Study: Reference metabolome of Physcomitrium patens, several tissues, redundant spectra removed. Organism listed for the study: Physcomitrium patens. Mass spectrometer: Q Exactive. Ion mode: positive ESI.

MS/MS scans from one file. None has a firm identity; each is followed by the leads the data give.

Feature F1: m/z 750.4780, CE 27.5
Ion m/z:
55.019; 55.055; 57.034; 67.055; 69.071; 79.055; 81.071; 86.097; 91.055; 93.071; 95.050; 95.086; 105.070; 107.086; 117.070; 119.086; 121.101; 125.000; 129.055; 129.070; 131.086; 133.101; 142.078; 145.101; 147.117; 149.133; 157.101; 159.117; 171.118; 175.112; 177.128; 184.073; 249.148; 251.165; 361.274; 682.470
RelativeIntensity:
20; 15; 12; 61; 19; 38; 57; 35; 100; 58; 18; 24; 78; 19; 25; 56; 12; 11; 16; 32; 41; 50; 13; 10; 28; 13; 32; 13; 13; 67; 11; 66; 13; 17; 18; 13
Formula candidates: C41H68NO11+ 0.56. Under C41H68NO11+: peaks explained: 361.274 C23H37O3+, 251.165 C15H23O3+, 177.128 C12H17O+, 175.112 C12H15O+, 171.118 C13H15+, 159.117 C12H15+, 157.101 C12H13+, 149.133 C11H17+, 147.117 C11H15+, 145.101 C11H13+, 133.101 C10H13+, 131.086 C10H11+, 129.070 C10H9+, 129.055 C6H9O3+, 121.101 C9H13+, 119.086 C9H11+, 117.070 C9H9+, 107.086 C8H11+, 105.070 C8H9+, 95.086 C7H11+, 95.050 C6H7O+, 93.071 C7H9+, 91.055 C7H7+, 86.097 C5H12N+, 81.071 C6H9+, 79.055 C6H7+, 69.071 C5H9+, 67.055 C5H7+, 57.034 C3H5O+, 55.055 C4H7+, 55.019 C3H3O+.

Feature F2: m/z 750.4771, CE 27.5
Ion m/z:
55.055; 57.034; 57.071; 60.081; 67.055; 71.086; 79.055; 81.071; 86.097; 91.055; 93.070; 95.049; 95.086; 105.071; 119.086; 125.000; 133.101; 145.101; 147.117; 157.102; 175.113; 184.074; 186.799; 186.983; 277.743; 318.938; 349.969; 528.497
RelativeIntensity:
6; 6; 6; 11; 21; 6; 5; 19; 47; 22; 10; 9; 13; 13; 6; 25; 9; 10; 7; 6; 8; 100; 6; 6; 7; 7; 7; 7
Small ions: 157.102 C12H13+, 147.117 C11H15+, 145.101 C11H13+, 133.101 C10H13+, 119.086 C9H11+, 95.086 C7H11+, 95.049 C6H7O+, 93.070 C7H9+, 91.055 C7H7+, 86.097 C5H12N+, 67.055 C5H7+.

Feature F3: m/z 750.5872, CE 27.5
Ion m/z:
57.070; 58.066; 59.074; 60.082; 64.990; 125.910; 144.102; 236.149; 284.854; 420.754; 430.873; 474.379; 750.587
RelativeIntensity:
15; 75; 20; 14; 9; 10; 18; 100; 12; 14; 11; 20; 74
Ion formula probably C44H80NO8+.
Peak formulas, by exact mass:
- 57.070 = C4H9+
- 58.066 = C3H8N+
- 60.082 = C3H10N+
- 144.102 = C7H14NO2+
- 474.379 = C26H52NO6+
- 750.587 = C44H80NO8+ precursor

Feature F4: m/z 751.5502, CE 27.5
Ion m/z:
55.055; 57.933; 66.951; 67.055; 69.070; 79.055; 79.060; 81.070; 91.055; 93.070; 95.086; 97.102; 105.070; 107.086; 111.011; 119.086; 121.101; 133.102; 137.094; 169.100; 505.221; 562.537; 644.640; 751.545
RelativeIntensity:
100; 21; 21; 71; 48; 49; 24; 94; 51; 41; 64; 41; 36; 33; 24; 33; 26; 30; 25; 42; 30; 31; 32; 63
Small ions: 133.102 C10H13+, 121.101 C9H13+, 119.086 C9H11+, 107.086 C8H11+, 105.070 C8H9+, 97.102 C7H13+, 95.086 C7H11+, 93.070 C7H9+, 91.055 C7H7+, 81.070 C6H9+, 69.070 C5H9+.

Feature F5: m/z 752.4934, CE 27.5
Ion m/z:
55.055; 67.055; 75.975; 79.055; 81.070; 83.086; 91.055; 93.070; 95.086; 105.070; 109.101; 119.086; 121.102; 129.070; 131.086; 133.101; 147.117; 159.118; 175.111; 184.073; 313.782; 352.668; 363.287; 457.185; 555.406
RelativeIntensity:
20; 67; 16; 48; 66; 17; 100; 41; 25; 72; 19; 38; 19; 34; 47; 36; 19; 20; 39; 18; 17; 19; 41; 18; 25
Ion formula probably C41H70NO11+.
Peak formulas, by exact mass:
- 55.055 = C4H7+
- 67.055 = C5H7+
- 79.055 = C6H7+
- 81.070 = C6H9+
- 83.086 = C6H11+
- 91.055 = C7H7+
- 93.070 = C7H9+
- 95.086 = C7H11+
- 105.070 = C8H9+
- 109.101 = C8H13+
- 119.086 = C9H11+
- 121.102 = C9H13+
- 129.070 = C10H9+
- 131.086 = C10H11+
- 133.101 = C10H13+
- 147.117 = C11H15+
- 159.118 = C12H15+
- 175.111 = C12H15O+
- 184.073 = C9H12O4+•
- 555.406 = C35H55O5+

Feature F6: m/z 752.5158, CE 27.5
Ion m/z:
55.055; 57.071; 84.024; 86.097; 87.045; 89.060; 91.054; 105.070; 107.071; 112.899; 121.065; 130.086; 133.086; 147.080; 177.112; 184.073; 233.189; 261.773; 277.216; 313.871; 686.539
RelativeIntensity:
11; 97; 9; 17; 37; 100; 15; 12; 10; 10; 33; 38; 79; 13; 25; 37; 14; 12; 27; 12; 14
Small ions: 133.086 C6H13O3+, 130.086 C6H12NO2+, 121.065 C8H9O+, 107.071 C4H11O3+, 105.070 C8H9+, 91.054 C7H7+, 89.060 C4H9O2+, 87.045 C4H7O2+, 86.097 C5H12N+.

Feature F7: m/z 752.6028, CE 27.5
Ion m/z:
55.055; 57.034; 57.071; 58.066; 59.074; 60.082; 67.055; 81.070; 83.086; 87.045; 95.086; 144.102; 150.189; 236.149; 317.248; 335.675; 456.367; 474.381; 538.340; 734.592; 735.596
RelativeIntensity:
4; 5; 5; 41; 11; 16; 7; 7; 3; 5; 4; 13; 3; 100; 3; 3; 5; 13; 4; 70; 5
Ion formula probably C44H82NO8+.
Peak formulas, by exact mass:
- 57.034 = C3H5O+
- 57.071 = C4H9+
- 58.066 = C3H8N+
- 60.082 = C3H10N+
- 67.055 = C5H7+
- 81.070 = C6H9+
- 87.045 = C4H7O2+
- 144.102 = C7H14NO2+
- 236.149 = C10H22NO5+
- 474.381 = C26H52NO6+
- 734.592 = C44H80NO7+ (H2O lost)

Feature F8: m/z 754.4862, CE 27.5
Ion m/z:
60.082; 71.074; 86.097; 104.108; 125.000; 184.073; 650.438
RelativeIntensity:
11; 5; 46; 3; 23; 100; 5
Small ions: 86.097 C5H12N+. Formula candidates: C42H69NNaO9+ 0.33.

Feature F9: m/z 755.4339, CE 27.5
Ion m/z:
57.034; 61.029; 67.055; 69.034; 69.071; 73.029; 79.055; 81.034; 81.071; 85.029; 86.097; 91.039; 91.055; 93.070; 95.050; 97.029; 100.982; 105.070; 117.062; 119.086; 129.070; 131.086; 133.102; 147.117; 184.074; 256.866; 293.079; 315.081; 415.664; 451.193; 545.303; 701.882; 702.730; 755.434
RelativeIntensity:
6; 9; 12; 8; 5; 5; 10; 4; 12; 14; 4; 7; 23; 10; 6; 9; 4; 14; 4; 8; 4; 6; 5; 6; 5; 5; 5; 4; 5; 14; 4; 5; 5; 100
Small ions: 147.117 C11H15+, 133.102 C10H13+, 131.086 C10H11+, 129.070 C10H9+, 119.086 C9H11+, 105.070 C8H9+, 97.029 C5H5O2+, 95.050 C6H7O+, 93.070 C7H9+, 91.055 C7H7+, 91.039 C3H7O3+, 86.097 C5H12N+, 85.029 C4H5O2+, 81.071 C6H9+, 79.055 C6H7+, 69.034 C4H5O+, 67.055 C5H7+, 57.034 C3H5O+.

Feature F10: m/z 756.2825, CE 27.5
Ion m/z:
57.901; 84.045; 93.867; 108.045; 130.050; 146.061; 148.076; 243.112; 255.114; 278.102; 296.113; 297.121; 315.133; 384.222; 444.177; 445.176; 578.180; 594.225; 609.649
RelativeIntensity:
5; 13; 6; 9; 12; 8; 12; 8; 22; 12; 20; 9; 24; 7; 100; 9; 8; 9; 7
Small ions: 130.050 C5H8NO3+, 108.045 C6H6NO+, 84.045 C4H6NO+.

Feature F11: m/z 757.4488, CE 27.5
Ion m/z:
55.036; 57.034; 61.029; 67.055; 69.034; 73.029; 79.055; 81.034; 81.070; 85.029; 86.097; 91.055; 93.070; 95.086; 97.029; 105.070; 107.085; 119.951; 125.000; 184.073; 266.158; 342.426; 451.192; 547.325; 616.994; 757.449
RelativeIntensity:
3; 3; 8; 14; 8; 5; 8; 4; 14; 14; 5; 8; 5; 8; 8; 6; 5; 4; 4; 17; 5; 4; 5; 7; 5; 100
Small ions: 107.085 C8H11+, 105.070 C8H9+, 97.029 C5H5O2+, 95.086 C7H11+, 93.070 C7H9+, 91.055 C7H7+, 86.097 C5H12N+, 85.029 C4H5O2+, 81.070 C6H9+, 81.034 C5H5O+, 79.055 C6H7+, 69.034 C4H5O+, 67.055 C5H7+.

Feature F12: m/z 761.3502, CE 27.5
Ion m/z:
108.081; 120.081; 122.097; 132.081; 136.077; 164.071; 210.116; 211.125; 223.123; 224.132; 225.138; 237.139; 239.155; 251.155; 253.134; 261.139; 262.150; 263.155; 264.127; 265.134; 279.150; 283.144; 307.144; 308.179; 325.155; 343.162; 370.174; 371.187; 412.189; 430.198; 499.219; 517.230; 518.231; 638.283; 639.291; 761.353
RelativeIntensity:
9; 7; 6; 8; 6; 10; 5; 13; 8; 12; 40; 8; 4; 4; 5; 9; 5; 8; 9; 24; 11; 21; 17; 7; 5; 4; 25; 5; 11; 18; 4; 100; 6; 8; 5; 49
Small ions: 132.081 C9H10N+, 122.097 C8H12N+, 120.081 C8H10N+, 108.081 C7H10N+.

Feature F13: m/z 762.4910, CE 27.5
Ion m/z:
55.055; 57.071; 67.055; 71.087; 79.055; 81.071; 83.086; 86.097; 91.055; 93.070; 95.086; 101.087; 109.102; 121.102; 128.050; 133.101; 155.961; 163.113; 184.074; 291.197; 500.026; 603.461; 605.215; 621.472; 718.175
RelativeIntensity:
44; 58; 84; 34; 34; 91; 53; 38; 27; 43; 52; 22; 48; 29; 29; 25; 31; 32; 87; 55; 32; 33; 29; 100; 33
Ion formula probably C39H73NO11P+.
Peak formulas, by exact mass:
- 55.055 = C4H7+
- 57.071 = C4H9+
- 67.055 = C5H7+
- 71.087 = C5H11+
- 79.055 = C6H7+
- 81.071 = C6H9+
- 83.086 = C6H11+
- 86.097 = C5H12N+
- 91.055 = C7H7+
- 93.070 = C7H9+
- 95.086 = C7H11+
- 109.102 = C8H13+
- 121.102 = C9H13+
- 128.050 = C9H6N+
- 133.101 = C10H13+
- 184.074 = C5H15NO4P+
- 291.197 = C18H27O3+
- 603.461 = C37H63O6+

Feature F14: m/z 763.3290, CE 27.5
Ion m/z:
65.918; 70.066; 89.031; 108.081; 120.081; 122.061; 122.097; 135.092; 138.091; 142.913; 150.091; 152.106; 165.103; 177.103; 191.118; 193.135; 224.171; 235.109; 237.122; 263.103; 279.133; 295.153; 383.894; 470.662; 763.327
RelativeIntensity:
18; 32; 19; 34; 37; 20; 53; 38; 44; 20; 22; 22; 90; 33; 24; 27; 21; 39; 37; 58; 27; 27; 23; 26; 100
Small ions: 165.103 C9H13N2O+, 135.092 C8H11N2+, 122.097 C8H12N+, 120.081 C8H10N+, 108.081 C7H10N+.

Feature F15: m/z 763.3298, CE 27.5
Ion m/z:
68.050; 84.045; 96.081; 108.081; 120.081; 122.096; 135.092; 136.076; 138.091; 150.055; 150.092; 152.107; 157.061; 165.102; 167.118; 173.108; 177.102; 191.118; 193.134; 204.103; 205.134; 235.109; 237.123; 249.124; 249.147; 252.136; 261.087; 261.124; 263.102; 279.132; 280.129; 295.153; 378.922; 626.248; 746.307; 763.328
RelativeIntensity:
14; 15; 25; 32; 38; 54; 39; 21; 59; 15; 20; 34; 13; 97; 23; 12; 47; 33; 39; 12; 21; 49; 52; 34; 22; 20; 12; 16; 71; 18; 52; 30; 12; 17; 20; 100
Small ions: 173.108 C11H13N2+, 167.118 C9H15N2O+, 165.102 C9H13N2O+, 157.061 C6H9N2O3+, 152.107 C9H14NO+, 150.092 C9H12NO+, 138.091 C8H12NO+, 136.076 C8H10NO+, 135.092 C8H11N2+, 122.096 C8H12N+, 120.081 C8H10N+, 108.081 C7H10N+, 96.081 C6H10N+, 84.045 C4H6NO+.

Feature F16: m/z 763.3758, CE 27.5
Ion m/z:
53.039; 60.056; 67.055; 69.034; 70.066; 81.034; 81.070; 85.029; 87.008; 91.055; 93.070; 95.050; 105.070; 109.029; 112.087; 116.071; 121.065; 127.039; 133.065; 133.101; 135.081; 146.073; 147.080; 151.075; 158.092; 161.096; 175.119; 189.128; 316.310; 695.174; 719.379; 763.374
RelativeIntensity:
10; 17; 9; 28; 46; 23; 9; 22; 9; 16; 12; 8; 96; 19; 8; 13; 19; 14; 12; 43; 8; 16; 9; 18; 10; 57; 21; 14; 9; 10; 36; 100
Small ions: 135.081 C9H11O+, 133.101 C10H13+, 127.039 C6H7O3+, 121.065 C8H9O+, 116.071 C5H10NO2+, 112.087 C5H10N3+, 109.029 C6H5O2+, 105.070 C8H9+, 95.050 C6H7O+, 93.070 C7H9+, 91.055 C7H7+, 87.008 C3H3O3+, 85.029 C4H5O2+, 81.070 C6H9+, 81.034 C5H5O+, 67.055 C5H7+.
